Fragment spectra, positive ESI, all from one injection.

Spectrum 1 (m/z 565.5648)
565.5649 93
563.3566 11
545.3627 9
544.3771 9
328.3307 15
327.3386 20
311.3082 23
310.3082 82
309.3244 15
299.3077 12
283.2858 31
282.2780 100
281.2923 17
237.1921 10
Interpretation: Composition C36H73N2O2+; not identified further. A better scan would help confirm this. Elutes at 527 s.

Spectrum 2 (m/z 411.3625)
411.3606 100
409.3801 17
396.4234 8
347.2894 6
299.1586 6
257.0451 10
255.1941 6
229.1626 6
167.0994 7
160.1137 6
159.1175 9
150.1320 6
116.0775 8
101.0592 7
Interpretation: Best ion formula, uncertain: C29H47O+. A better scan would help confirm this. Elutes at 541 s.

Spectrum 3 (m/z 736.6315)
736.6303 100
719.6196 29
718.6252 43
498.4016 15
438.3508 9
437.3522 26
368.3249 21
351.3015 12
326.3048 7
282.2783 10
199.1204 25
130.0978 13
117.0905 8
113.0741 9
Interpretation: Fragments with one fitting formula: 130.0978 C5H12N3O+. No confident formula. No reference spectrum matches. Elutes at 557 s.

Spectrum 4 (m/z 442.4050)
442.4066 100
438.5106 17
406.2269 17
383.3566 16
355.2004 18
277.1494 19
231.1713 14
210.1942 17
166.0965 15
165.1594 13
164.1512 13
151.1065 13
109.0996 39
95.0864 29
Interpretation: Best ion formula, uncertain: C30H52NO+. A better scan would help confirm this. Much of the strong signal is not assigned to this ion. Elutes at 522 s.

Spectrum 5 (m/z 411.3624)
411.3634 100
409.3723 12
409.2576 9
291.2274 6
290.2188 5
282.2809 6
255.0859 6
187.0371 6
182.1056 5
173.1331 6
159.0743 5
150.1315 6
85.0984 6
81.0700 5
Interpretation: Best ion formula, uncertain: C29H47O+. A better scan would help confirm this. Elutes at 540 s.

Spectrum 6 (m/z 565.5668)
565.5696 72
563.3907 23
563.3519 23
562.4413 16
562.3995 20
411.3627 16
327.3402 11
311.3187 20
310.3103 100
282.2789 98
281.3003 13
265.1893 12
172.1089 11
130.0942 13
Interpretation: Best ion formula, uncertain: C36H73N2O2+. (p = 0.81). Elutes at 525 s.
Peaks: 565.5696: precursor | 310.3103: C20H40NO+ | 282.2789: C18H36NO+
Candidates for C36H72N2O2 [M+H]+, with the chance of each: 20% N-[2-(hexadecanoylamino)ethyl]octadecanamide, CCCCCCCCCCCCCCCCCC(=O)NCCNC(=O)CCCCCCCCCCCCCCC | 9% N-[4-(hexadecanoylamino)butyl]hexadecanamide, CCCCCCCCCCCCCCCC(=O)NCCCCNC(=O)CCCCCCCCCCCCCCC | 71% not listed

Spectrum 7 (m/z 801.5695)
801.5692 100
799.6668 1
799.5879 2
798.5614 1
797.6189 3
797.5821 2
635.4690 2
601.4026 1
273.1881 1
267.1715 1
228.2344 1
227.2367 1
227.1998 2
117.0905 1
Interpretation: Best ion formula, uncertain: C42H82NaO12+. A better scan would help confirm this. Elutes at 525 s.

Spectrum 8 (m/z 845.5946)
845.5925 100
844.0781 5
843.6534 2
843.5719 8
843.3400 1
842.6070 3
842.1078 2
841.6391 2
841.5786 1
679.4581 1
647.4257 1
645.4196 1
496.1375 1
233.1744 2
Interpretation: Best ion formula, uncertain: C44H86NaO13+. A better scan would help confirm this. Elutes at 522 s.

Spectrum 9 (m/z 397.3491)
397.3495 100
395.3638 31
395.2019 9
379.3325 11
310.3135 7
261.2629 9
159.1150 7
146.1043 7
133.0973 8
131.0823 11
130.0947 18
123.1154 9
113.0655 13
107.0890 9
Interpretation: Fragments with one fitting formula: 133.0973 C5H13N2O2+. No confident formula. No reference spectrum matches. Elutes at 554 s.

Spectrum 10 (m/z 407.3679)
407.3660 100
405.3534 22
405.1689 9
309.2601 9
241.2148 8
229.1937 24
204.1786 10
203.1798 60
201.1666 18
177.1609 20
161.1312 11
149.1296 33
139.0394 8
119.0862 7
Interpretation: Composition C30H47+; not identified further. A better scan would help confirm this. Elutes at 523 s.

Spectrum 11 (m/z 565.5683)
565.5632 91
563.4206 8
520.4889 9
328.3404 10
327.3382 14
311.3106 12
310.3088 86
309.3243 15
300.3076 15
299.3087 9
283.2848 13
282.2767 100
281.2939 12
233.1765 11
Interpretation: Composition C36H73N2O2+; not identified further. A better scan would help confirm this. Elutes at 527 s.

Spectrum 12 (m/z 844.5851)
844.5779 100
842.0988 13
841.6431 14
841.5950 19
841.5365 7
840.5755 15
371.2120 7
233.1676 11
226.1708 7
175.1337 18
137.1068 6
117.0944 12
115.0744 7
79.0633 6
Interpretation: Best ion formula, uncertain: C47H84NNaO8P+. This ion alone may not settle the call. Elutes at 518 s.

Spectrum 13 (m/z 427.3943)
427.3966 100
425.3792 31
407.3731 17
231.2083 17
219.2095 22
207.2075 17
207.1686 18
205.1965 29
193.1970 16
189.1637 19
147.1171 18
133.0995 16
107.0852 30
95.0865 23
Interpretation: Fragments with one fitting formula: 147.1171 C11H15+, 107.0852 C8H11+. No confident formula. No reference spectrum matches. Elutes at 544 s.

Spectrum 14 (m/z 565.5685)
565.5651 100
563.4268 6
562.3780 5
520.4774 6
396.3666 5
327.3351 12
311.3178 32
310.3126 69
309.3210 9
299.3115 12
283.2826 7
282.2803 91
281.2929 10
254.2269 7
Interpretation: Composition C36H73N2O2+; not identified further. A better scan would help confirm this. Elutes at 528 s.

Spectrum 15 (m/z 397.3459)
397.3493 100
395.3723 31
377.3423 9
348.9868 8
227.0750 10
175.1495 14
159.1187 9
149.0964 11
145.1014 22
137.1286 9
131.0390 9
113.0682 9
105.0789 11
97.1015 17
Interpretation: Fragments with one fitting formula: 149.0964 C10H13O+, 145.1014 C11H13+, 97.1015 C7H13+. No confident formula. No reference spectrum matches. Elutes at 555 s.

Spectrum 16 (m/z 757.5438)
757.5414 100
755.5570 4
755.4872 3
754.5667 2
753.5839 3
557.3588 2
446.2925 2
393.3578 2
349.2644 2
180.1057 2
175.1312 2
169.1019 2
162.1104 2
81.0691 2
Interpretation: Best ion formula, uncertain: C40H78NaO11+. This ion alone may not settle the call. Elutes at 526 s.

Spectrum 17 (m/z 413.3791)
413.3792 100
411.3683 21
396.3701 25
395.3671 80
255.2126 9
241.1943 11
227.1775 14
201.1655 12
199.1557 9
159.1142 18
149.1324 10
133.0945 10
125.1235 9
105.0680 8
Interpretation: Best ion formula, uncertain: C29H49O+. Elutes at 532 s.

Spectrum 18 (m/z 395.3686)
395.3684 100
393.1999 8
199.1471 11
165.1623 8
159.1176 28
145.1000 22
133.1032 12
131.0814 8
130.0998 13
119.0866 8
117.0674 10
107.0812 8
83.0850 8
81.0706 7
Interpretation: Best ion formula, uncertain: C29H47+. A better scan would help confirm this. Elutes at 537 s.

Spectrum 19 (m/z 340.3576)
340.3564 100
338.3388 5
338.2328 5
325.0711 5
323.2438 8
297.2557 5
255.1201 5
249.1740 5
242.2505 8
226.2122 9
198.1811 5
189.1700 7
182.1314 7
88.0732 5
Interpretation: Best ion formula, uncertain: C22H46NO+. A better scan would help confirm this. Elutes at 527 s.

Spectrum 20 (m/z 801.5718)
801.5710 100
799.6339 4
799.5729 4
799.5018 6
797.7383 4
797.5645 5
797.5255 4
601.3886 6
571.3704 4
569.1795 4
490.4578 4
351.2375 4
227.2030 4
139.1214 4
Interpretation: Best ion formula, uncertain: C42H82NaO12+. A better scan would help confirm this. Elutes at 523 s.

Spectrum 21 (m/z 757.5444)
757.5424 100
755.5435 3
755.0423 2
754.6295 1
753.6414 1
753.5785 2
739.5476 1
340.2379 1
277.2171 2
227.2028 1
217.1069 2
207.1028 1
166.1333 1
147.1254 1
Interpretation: Best ion formula, uncertain: C40H78NaO11+. This ion alone may not settle the call. Elutes at 527 s.

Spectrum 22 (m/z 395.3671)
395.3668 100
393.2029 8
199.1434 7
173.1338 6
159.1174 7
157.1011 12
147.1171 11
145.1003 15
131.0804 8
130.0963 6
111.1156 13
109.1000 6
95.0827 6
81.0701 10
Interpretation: Best ion formula, uncertain: C29H47+. Elutes at 536 s.

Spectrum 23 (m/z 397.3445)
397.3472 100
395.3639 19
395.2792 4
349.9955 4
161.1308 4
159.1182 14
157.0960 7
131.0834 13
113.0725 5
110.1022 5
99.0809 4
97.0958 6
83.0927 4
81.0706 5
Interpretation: Fragments with one fitting formula: 99.0809 C6H11O+. No confident formula. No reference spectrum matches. Elutes at 559 s.

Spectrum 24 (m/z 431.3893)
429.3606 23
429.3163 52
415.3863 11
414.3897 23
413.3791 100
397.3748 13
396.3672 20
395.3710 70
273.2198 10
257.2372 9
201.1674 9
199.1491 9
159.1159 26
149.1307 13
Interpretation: Best ion formula, uncertain: C29H51O2+. Elutes at 532 s.

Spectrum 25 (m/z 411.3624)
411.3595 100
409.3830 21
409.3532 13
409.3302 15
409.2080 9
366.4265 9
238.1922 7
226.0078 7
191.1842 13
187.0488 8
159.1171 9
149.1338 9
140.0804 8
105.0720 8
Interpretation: Fragments with one fitting formula: 159.1171 C12H15+. No confident formula. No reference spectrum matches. Elutes at 539 s.

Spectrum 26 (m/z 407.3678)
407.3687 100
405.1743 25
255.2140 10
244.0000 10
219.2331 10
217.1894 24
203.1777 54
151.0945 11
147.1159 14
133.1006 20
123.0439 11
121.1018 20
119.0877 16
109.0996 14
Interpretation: Composition C30H47+; not identified further. A better scan would help confirm this. Elutes at 526 s.

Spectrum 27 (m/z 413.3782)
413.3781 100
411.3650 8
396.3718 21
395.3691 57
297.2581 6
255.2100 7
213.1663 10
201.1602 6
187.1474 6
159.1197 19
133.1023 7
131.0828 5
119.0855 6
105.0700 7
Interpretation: C29H49O+; most likely C29H48O as [M+H]+. No structure assigned. Elutes at 532 s.

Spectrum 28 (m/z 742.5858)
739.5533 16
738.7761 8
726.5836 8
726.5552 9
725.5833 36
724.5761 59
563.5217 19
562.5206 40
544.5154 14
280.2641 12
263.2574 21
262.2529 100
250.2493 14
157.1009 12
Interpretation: Composition C42H80NO9+; not identified further. A better scan would help confirm this. Elutes at 534 s.

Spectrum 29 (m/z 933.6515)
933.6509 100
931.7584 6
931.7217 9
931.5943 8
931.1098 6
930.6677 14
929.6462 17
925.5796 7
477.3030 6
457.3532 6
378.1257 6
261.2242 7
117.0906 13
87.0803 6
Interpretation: Best ion formula, uncertain: C48H94NaO15+. This ion alone may not settle the call. Elutes at 518 s.
